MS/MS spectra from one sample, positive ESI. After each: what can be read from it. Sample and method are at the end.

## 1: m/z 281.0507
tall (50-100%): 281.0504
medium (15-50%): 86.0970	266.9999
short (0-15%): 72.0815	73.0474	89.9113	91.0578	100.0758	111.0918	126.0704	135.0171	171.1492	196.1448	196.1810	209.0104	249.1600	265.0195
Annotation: Likely siloxane background ion. This scan alone may not settle the call. RT = 208 s

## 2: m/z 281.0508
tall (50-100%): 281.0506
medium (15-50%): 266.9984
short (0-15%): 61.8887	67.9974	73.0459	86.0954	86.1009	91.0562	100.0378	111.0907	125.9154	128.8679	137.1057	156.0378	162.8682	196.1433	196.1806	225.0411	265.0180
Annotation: Likely siloxane background ion. This scan alone may not settle the call. RT = 219 s

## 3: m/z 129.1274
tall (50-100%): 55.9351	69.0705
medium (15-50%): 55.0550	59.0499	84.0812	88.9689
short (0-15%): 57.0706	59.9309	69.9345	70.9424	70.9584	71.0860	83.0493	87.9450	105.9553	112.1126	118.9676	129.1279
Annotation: Small ions: 84.0812 C5H10N+, 71.0860 C5H11+, 69.0705 C5H9+, 57.0706 C4H9+. Often a marker: 84.0812 (lysine or pipecolate immonium); isomers are possible. RT = 204 s

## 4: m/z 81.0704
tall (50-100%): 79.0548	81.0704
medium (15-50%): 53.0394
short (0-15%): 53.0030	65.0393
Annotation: Neutral losses: C2H4 to 53.0394. Small ions: 79.0548 C6H7+, 65.0393 C5H5+. RT = 215 s

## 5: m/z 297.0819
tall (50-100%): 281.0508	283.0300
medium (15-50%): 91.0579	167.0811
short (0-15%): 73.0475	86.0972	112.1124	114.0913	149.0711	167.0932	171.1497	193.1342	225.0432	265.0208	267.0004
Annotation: Probably not a sample metabolite as such: iron adduct ion, FeC10H25O4S+. RT = 211 s

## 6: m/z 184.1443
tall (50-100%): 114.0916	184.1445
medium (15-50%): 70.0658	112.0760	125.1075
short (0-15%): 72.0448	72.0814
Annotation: Main product ions: 125.1075 C7H13N2+, 114.0916 C6H12NO+. Likely formula C9H17N3O ([M+H]+, ion C9H18N3O+). RT = 206 s.
Chance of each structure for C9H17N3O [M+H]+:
  CC(=O)NCCCCNCCC#N (in silico), p=0.15
  something else, p=0.85

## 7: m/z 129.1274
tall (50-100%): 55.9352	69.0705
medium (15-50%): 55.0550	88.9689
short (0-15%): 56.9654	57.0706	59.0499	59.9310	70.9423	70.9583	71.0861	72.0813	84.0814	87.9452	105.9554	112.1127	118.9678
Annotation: Small ions: 84.0814 C5H10N+, 72.0813 C4H10N+, 71.0861 C5H11+, 69.0705 C5H9+, 57.0706 C4H9+. RT = 219 s

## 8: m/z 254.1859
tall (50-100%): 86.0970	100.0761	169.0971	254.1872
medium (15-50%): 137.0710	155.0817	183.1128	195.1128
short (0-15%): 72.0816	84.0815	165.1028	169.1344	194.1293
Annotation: Neutral losses: C3H9N to 195.1128. Formula candidates: C13H24N3O2+ (84% of fragment height). If C13H24N3O2+: assigned ions: 169.0971 C8H13N2O2+, 100.0761 C5H10NO+, 86.0970 C5H12N+. RT = 212 s

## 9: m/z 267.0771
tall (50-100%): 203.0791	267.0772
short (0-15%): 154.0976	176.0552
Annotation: Ion formula probably C10H16N2NaO3S+. RT = 211 s.
Chance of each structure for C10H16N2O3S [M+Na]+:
  Cyclo(L-Pro-OMet), C[S+]([O-])CCC1NC(=O)C2CCCN2C1=O, p=0.41
  something else, p=0.59

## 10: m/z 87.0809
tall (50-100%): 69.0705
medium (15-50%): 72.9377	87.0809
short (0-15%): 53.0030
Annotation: Neutral losses: H2O to 69.0705. Small ions: 69.0705 C5H9+. RT = 201 s

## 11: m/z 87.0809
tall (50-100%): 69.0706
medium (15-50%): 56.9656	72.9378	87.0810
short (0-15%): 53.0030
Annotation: Neutral losses: H2O to 69.0706. Likely formula C5H10O ([M+H]+, ion C5H11O+). RT = 212 s.
Chance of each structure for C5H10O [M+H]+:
  Pentanal, CCCCC=O, p=0.37
  Cyclopentanol, OC1CCCC1, p=0.06
  1-Penten-3-ol, C=CC(O)CC, p=0.05
  Tetrahydropyran, C1CCOCC1, p=0.05
  something else, p=0.47

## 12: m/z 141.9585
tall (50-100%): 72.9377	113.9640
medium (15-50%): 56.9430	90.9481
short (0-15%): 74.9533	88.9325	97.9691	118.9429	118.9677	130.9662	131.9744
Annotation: Likely inorganic or metal-containing ion. RT = 216 s

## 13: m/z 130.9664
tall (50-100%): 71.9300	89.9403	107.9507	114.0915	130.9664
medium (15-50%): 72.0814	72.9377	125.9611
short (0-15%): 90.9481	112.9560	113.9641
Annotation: Likely inorganic or metal-containing ion. RT = 204 s

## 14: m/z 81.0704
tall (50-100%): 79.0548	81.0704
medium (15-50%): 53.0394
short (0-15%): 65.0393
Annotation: Neutral losses: C2H4 to 53.0394. Small ions: 79.0548 C6H7+. RT = 204 s

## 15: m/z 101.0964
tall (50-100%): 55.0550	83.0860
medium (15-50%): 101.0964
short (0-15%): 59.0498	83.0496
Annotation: Neutral losses: H2O to 83.0860, C3H6 to 59.0498, C2H6O to 55.0550. Fragments: 83.0860 C6H11+, 59.0498 C3H7O+, 55.0550 C4H7+. Likely formula C6H12O ([M+H]+, ion C6H13O+). RT = 202 s

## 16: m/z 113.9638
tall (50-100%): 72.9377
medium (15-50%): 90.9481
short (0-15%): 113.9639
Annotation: Likely inorganic or metal-containing ion. RT = 203 s

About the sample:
Species: Caenorhabditis elegans
Acquired on: Q Exactive HF
Study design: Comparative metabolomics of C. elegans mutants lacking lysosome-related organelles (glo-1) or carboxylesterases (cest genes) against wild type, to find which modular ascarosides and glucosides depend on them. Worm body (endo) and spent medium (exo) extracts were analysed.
Sample metadata: material: spent medium (exo-metabolome); method: MS2 acquisition: top5; genotype: wild type (N2)
Project: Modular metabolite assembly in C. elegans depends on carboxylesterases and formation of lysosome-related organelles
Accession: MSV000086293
